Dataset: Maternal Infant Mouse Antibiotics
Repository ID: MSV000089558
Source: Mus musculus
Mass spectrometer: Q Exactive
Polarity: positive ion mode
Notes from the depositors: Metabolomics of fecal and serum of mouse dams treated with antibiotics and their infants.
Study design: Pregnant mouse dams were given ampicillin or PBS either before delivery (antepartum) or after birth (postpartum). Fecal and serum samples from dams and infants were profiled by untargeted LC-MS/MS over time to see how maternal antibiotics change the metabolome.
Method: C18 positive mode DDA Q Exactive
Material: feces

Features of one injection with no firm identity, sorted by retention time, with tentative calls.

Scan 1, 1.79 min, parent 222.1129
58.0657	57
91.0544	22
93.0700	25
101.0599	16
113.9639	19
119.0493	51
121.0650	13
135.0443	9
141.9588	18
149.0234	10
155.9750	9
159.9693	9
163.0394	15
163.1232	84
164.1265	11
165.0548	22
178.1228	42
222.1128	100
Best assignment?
Best ion formula, uncertain: C12H16NO3+. Confidence 0.84.
Fragment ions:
m/z 58.0657 C3H8N+ (loss of C9H8O3)
m/z 91.0544 C7H7+ (loss of C5H9NO3)
m/z 93.0700 C7H9+ (loss of C5H7NO3)
m/z 101.0599 C5H9O2+ (loss of C7H7NO)
m/z 119.0493 C8H7O+ (loss of C4H9NO2)
m/z 121.0650 C8H9O+ (loss of C4H7NO2)
m/z 135.0443 C8H7O2+ (loss of C4H9NO)
m/z 149.0234 C8H5O3+ (loss of C4H11N)
m/z 163.0394 C9H7O3+ (loss of C3H9N)
m/z 165.0548 C9H9O3+ (loss of C3H7N)
m/z 178.1228 C11H16NO+ (loss of CO2)
m/z 222.1128 C12H16NO3+ (precursor)

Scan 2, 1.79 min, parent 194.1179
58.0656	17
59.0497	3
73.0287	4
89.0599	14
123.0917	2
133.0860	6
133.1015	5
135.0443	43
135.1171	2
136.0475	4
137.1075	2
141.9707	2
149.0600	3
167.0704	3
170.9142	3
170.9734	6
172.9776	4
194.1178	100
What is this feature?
Best ion formula, uncertain: C11H16NO2+. Confidence 0.66.
Structure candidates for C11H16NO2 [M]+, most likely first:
(3-carboxyphenyl)methyl-trimethylazanium, C[N+](C)(C)Cc1cccc(C(=O)O)c1 0.36
(4-carboxyphenyl)methyl-trimethylazanium, C[N+](C)(C)Cc1ccc(C(=O)O)cc1 0.05
other 0.59
Fragment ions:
m/z 58.0656 C3H8N+ (loss of C8H8O2)
m/z 59.0497 C3H7O+ (loss of C8H9NO)
m/z 73.0287 C3H5O2+ (loss of C8H11N)
m/z 133.1015 C10H13+ (loss of CH3NO2)
m/z 135.0443 C8H7O2+ (loss of C3H9N)
m/z 135.1171 C10H15+ (loss of CHNO2)
m/z 149.0600 C9H9O2+ (loss of C2H7N)
m/z 194.1178 C11H16NO2+ (precursor)

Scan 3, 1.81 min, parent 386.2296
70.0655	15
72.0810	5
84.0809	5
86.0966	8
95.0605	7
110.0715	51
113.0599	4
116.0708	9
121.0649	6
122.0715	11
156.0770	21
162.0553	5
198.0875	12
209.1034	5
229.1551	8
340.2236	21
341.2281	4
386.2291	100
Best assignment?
Best ion formula, uncertain: C18H32N3O6+. Confidence 0.74.
Fragment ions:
m/z 70.0655 C4H8N+
m/z 72.0810 C4H10N+
m/z 84.0809 C5H10N+
m/z 86.0966 C5H12N+
m/z 95.0605 C5H7N2+
m/z 110.0715 C5H8N3+
m/z 113.0599 C6H9O2+
m/z 116.0708 C5H10NO2+
m/z 121.0649 C8H9O+
m/z 122.0715 C6H8N3+
m/z 156.0770 C6H10N3O2+
m/z 162.0553 C9H8NO2+
m/z 198.0875 C8H12N3O3+ (loss of C10H20O3)
m/z 229.1551 C11H21N2O3+ (loss of C7H11NO3)
m/z 340.2236 C17H30N3O4+ (loss of CH2O2)
m/z 386.2291 C18H32N3O6+ (precursor)

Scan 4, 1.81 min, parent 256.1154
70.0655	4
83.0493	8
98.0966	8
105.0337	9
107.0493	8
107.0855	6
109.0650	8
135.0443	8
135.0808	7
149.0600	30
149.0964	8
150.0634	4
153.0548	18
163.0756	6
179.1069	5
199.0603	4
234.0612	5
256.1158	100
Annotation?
Best ion formula, uncertain: C10H19NNaO5+. Another ion of the same compound would help confirm this. Confidence 0.67.
Fragment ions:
m/z 70.0655 C4H8N+ (loss of C6H11NaO5)
m/z 83.0493 C5H7O+ (loss of C5H12NNaO4)
m/z 98.0966 C6H12N+ (loss of C4H7NaO5)
m/z 105.0337 C7H5O+ (loss of C3H14NNaO4)
m/z 107.0493 C7H7O+ (loss of C3H12NNaO4)
m/z 107.0855 C8H11+ (loss of C2H8NNaO5)
m/z 109.0650 C7H9O+ (loss of C3H10NNaO4)
m/z 135.0443 C8H7O2+ (loss of C2H12NNaO3)
m/z 135.0808 C9H11O+ (loss of CH8NNaO4)
m/z 149.0600 C9H9O2+ (loss of CH10NNaO3)
m/z 153.0548 C8H9O3+ (loss of C2H10NNaO2)
m/z 163.0756 C10H11O2+ (loss of H8NNaO3)
m/z 256.1158 C10H19NNaO5+ (precursor)

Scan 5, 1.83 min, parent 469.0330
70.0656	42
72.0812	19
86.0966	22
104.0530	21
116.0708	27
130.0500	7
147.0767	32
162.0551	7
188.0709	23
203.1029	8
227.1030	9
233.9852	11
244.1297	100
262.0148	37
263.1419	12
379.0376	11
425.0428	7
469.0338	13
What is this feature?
Fragments with one fitting formula: 147.0767 C5H11N2O3+, 130.0500 C5H8NO3+, 116.0708 C5H10NO2+, 86.0966 C5H12N+, 72.0812 C4H10N+, 70.0656 C4H8N+.

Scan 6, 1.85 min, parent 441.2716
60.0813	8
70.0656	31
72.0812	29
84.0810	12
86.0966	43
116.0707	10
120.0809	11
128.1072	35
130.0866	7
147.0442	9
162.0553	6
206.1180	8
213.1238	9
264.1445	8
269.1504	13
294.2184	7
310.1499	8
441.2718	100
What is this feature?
Best ion formula, uncertain: C21H37N4O6+. Another ion of the same compound would help confirm this. Confidence 0.87.
Fragment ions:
m/z 60.0813 C3H10N+
m/z 70.0656 C4H8N+
m/z 72.0812 C4H10N+
m/z 84.0810 C5H10N+
m/z 86.0966 C5H12N+
m/z 116.0707 C5H10NO2+
m/z 120.0809 C8H10N+
m/z 128.1072 C7H14NO+
m/z 130.0866 C6H12NO2+
m/z 147.0442 C9H7O2+
m/z 162.0553 C9H8NO2+
m/z 206.1180 C12H16NO2+
m/z 213.1238 C10H17N2O3+
m/z 264.1445 C11H22NO6+ (loss of C10H15N3)
m/z 269.1504 C13H21N2O4+ (loss of C8H16N2O2)
m/z 294.2184 C16H28N3O2+ (loss of C5H9NO4)
m/z 441.2718 C21H37N4O6+ (precursor)

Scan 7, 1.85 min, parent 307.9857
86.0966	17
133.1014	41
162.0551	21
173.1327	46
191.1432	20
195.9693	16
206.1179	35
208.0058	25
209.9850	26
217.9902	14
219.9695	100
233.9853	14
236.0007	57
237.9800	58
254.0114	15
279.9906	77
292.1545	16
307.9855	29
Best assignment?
Reads as metal adduct ion. Confidence 0.52.

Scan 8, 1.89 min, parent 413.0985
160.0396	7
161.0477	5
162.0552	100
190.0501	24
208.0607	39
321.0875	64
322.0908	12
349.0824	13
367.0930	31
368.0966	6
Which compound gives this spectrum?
Best ion formula, uncertain: C20H17N2O8+. Confidence 0.65.
Fragment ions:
m/z 160.0396 C9H6NO2+
m/z 162.0552 C9H8NO2+
m/z 190.0501 C10H8NO3+
m/z 208.0607 C10H10NO4+
m/z 321.0875 C18H13N2O4+ (loss of C2H4O4)
m/z 349.0824 C19H13N2O5+ (loss of CH2O2 + H2O)
m/z 367.0930 C19H15N2O6+ (loss of CH2O2)

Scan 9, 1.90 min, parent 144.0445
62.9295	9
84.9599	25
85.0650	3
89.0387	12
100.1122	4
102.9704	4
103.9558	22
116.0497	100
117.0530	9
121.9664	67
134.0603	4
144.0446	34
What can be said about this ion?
Composition C9H6NO+; not identified further.

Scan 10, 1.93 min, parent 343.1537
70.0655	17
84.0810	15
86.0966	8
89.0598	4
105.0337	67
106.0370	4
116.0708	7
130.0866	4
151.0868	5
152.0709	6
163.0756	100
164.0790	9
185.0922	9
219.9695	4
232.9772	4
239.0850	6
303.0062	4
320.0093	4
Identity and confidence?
Fragments with one fitting formula: 152.0709 C8H10NO2+, 116.0708 C5H10NO2+, 86.0966 C5H12N+, 84.0810 C5H10N+, 70.0655 C4H8N+.

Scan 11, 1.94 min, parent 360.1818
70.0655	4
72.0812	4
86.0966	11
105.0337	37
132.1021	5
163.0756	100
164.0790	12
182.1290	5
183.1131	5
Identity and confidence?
[M+NH4]+ of C20H22O5; best candidate, uncertain: Di(propylene glycol) dibenzoate, CC(COCC(C)OC(=O)c1ccccc1)OC(=O)c1ccccc1. Class: Benzene and substituted derivatives. Confidence 0.61.
Structure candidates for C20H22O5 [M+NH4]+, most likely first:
Di(propylene glycol) dibenzoate, CC(COCC(C)OC(=O)c1ccccc1)OC(=O)c1ccccc1 0.61
2-(2-benzoyloxypropoxy)propyl benzoate, CC(COC(=O)c1ccccc1)OCC(C)OC(=O)c1ccccc1 0.14
2-(1-benzoyloxypropan-2-yloxy)propyl benzoate, CC(COC(=O)c1ccccc1)OC(C)COC(=O)c1ccccc1 0.06
3-(3-benzoyloxypropoxy)propyl benzoate, O=C(OCCCOCCCOC(=O)c1ccccc1)c1ccccc1 0.04
other 0.15
Fragment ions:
m/z 105.0337 C7H5O+
m/z 163.0756 C10H11O2+ (loss of C10H15NO3)

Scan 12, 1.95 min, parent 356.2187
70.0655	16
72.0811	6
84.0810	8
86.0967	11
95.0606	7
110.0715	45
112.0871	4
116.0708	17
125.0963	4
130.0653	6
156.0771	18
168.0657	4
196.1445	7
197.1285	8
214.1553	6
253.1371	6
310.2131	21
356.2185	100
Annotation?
Composition C17H30N3O5+; not identified further. This scan alone may not settle the call. Confidence 0.96.
Fragment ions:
m/z 70.0655 C4H8N+
m/z 72.0811 C4H10N+
m/z 84.0810 C5H10N+
m/z 86.0967 C5H12N+
m/z 95.0606 C5H7N2+
m/z 110.0715 C5H8N3+
m/z 112.0871 C5H10N3+
m/z 116.0708 C5H10NO2+
m/z 125.0963 C8H13O+
m/z 130.0653 C9H8N+
m/z 156.0771 C6H10N3O2+
m/z 168.0657 C8H10NO3+ (loss of C9H20N2O2)
m/z 196.1445 C10H18N3O+ (loss of C7H12O4)
m/z 197.1285 C10H17N2O2+ (loss of C7H13NO3)
m/z 214.1553 C10H20N3O2+ (loss of C7H10O3)
m/z 310.2131 C16H28N3O3+ (loss of CH2O2)
m/z 356.2185 C17H30N3O5+ (precursor)

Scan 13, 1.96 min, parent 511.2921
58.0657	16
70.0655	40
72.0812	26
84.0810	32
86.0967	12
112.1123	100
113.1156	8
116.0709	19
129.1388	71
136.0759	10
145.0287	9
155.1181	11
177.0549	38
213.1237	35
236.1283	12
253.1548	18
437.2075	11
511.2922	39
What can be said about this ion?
Best ion formula, uncertain: C28H39N4O5+. Another ion of the same compound would help confirm this. Confidence 0.77.
Fragment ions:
m/z 58.0657 C3H8N+
m/z 70.0655 C4H8N+
m/z 72.0812 C4H10N+
m/z 84.0810 C5H10N+
m/z 86.0967 C5H12N+
m/z 112.1123 C7H14N+
m/z 116.0709 C5H10NO2+
m/z 129.1388 C7H17N2+
m/z 136.0759 C8H10NO+
m/z 145.0287 C9H5O2+
m/z 155.1181 C8H15N2O+
m/z 177.0549 C10H9O3+
m/z 213.1237 C10H17N2O3+
m/z 236.1283 C13H18NO3+
m/z 253.1548 C13H21N2O3+
m/z 437.2075 C25H29N2O5+ (loss of C3H10N2)
m/z 511.2922 C28H39N4O5+ (precursor)

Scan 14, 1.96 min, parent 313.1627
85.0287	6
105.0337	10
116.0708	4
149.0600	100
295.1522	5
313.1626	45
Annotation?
Fragments with one fitting formula: 85.0287 C4H5O2+.

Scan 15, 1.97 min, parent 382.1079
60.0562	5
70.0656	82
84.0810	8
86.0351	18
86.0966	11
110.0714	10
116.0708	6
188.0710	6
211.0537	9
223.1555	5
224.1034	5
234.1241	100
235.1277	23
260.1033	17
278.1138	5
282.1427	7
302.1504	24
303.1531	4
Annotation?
Likely formula C16H19N3O6S ([M+H]+, ion C16H20N3O6S+). Class: Carboxylic acids and derivatives. Confidence 0.70.
Structure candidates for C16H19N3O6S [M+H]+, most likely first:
O=C(O)C(Cc1cn(S(=O)(=O)O)c2ccccc12)NC(=O)C1CCCN1 (in silico) 0.13
other 0.87
Fragment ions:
m/z 70.0656 C4H8N+
m/z 84.0810 C5H10N+
m/z 86.0966 C5H12N+
m/z 110.0714 C5H8N3+
m/z 116.0708 C5H10NO2+
m/z 188.0710 C11H10NO2+ (loss of C5H10N2O4S)
m/z 211.0537 C9H11N2O2S+ (loss of C7H9NO4)
m/z 224.1034 C10H14N3O3+ (loss of C6H6O3S)
m/z 234.1241 C12H16N3O2+ (loss of C4H4O4S)
m/z 260.1033 C13H14N3O3+ (loss of C3H6O3S)
m/z 278.1138 C13H16N3O4+ (loss of C3H4O2S)
m/z 302.1504 C16H20N3O3+ (loss of SO3)

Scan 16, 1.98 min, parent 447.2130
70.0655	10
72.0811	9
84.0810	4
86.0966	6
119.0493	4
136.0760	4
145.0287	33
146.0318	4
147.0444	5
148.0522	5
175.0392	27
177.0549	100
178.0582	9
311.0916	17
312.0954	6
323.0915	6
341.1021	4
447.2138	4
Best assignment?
Tentative formulas, best first: C23H31N2O7+ (83% of fragment height). Under C23H31N2O7+: assigned ions: 177.0549 C10H9O3+, 175.0392 C10H7O3+, 147.0444 C9H7O2+, 145.0287 C9H5O2+, 119.0493 C8H7O+, 86.0966 C5H12N+, 84.0810 C5H10N+, 72.0811 C4H10N+, 70.0655 C4H8N+.

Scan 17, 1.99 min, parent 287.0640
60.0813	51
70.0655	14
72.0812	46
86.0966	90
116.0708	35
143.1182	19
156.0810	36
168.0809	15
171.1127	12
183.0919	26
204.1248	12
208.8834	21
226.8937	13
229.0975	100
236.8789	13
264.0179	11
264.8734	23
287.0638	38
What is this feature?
Best ion formula, uncertain: C12H12N2NaO5+. Another ion of the same compound would help confirm this.

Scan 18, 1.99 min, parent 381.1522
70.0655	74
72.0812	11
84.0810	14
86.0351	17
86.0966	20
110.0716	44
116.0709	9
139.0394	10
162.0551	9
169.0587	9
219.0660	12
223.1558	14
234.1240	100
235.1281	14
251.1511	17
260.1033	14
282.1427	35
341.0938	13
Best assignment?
Fragments with one fitting formula: 139.0394 C7H7O3+, 116.0709 C5H10NO2+, 110.0716 C5H8N3+, 86.0966 C5H12N+, 84.0810 C5H10N+, 72.0812 C4H10N+, 70.0655 C4H8N+. Tentative formulas, best first: C15H21N6O6+ (86% of fragment height).

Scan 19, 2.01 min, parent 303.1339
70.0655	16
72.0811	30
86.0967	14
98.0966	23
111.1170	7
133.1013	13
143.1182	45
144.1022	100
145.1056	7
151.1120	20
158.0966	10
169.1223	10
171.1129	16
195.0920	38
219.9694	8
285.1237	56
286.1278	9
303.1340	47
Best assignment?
Likely formula C16H18N2O4 ([M+H]+, ion C16H19N2O4+). This scan alone may not settle the call. Confidence 0.80.
Structure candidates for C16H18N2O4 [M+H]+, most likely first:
Aspergillspin B, OCC(O)C(O)CC(O)c1nccc2c1[nH]c1ccccc12 0.42
other 0.58
Fragment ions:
m/z 70.0655 C4H8N+
m/z 72.0811 C4H10N+
m/z 86.0967 C5H12N+
m/z 98.0966 C6H12N+
m/z 111.1170 C8H15+ (loss of C8H4N2O4)
m/z 133.1013 C10H13+ (loss of C6H6N2O4)
m/z 144.1022 C7H14NO2+ (loss of C9H5NO2)
m/z 151.1120 C10H15O+ (loss of C6H4N2O3)
m/z 158.0966 C11H12N+ (loss of C5H7NO4)
m/z 171.1129 C8H15N2O2+ (loss of C8H4O2)
m/z 195.0920 C13H11N2+ (loss of C3H8O4)
m/z 285.1237 C16H17N2O3+ (loss of H2O)
m/z 303.1340 C16H19N2O4+ (precursor)

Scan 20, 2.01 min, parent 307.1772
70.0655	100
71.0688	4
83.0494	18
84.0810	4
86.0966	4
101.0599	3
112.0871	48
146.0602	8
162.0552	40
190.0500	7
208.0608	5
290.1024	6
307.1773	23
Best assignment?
Best ion formula, uncertain: C15H23N4O3+. This scan alone may not settle the call. Confidence 0.73.
Fragment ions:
m/z 70.0655 C4H8N+
m/z 83.0494 C5H7O+
m/z 86.0966 C5H12N+
m/z 112.0871 C5H10N3+ (loss of C10H13NO3)
m/z 146.0602 C9H8NO+ (loss of C6H15N3O2)
m/z 162.0552 C9H8NO2+ (loss of C6H15N3O)
m/z 190.0500 C10H8NO3+ (loss of C5H15N3)
m/z 307.1773 C15H23N4O3+ (precursor)

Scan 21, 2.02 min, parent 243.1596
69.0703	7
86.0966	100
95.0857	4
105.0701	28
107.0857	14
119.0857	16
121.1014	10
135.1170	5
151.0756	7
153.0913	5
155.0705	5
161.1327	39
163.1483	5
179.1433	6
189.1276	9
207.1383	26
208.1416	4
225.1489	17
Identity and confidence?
Losses from the precursor: H2O to 225.1489, 2 H2O to 207.1383. Fragments with one fitting formula: 163.1483 C12H19+, 155.0705 C8H11O3+, 135.1170 C10H15+, 107.0857 C8H11+, 86.0966 C5H12N+, 69.0703 C5H9+.

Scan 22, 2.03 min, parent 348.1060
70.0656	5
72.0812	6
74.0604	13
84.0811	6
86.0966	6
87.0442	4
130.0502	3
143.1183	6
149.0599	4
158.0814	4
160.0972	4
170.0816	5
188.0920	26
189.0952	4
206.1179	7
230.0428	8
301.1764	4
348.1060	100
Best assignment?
Fragments with one fitting formula: 170.0816 C8H12NO3+, 160.0972 C7H14NO3+, 158.0814 C7H12NO3+, 143.1183 C7H15N2O+, 130.0502 C5H8NO3+, 87.0442 C4H7O2+, 86.0966 C5H12N+, 84.0811 C5H10N+, 74.0604 C3H8NO+, 72.0812 C4H10N+, 70.0656 C4H8N+. Tentative formulas, best first: C10H23NO10P+ (78% of fragment height); C15H19NNaO7+ (83% of fragment height).

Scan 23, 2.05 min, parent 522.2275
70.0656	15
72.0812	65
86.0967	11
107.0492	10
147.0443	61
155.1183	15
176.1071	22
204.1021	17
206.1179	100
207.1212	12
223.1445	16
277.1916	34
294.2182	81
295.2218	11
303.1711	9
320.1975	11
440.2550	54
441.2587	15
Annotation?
Fragments with one fitting formula: 155.1183 C8H15N2O+, 107.0492 C7H7O+, 86.0967 C5H12N+, 72.0812 C4H10N+, 70.0656 C4H8N+. Tentative formulas, best first: C25H36N3O7S+ (93% of fragment height).

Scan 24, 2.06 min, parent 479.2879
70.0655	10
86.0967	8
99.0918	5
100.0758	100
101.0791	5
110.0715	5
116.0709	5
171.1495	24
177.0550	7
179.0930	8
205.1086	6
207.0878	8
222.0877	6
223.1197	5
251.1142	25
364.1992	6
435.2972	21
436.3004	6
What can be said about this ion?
Losses from the precursor: CO2 to 435.2972. Fragments with one fitting formula: 171.1495 C9H19N2O+, 116.0709 C5H10NO2+, 110.0715 C5H8N3+, 100.0758 C5H10NO+, 99.0918 C5H11N2+, 86.0967 C5H12N+, 70.0655 C4H8N+.

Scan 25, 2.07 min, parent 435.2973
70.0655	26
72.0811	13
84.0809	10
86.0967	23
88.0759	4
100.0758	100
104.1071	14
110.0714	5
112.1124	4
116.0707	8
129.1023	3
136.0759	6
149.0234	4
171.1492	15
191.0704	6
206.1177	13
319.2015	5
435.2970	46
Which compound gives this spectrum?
Best ion formula, uncertain: C23H39N4O4+. Confidence 0.59.
Fragment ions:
m/z 70.0655 C4H8N+
m/z 72.0811 C4H10N+
m/z 84.0809 C5H10N+
m/z 86.0967 C5H12N+
m/z 100.0758 C5H10NO+
m/z 104.1071 C5H14NO+
m/z 110.0714 C5H8N3+
m/z 112.1124 C7H14N+
m/z 116.0707 C5H10NO2+
m/z 136.0759 C8H10NO+
m/z 171.1492 C9H19N2O+
m/z 191.0704 C11H11O3+
m/z 206.1177 C12H16NO2+
m/z 319.2015 C18H27N2O3+ (loss of C5H12N2O)
m/z 435.2970 C23H39N4O4+ (precursor)
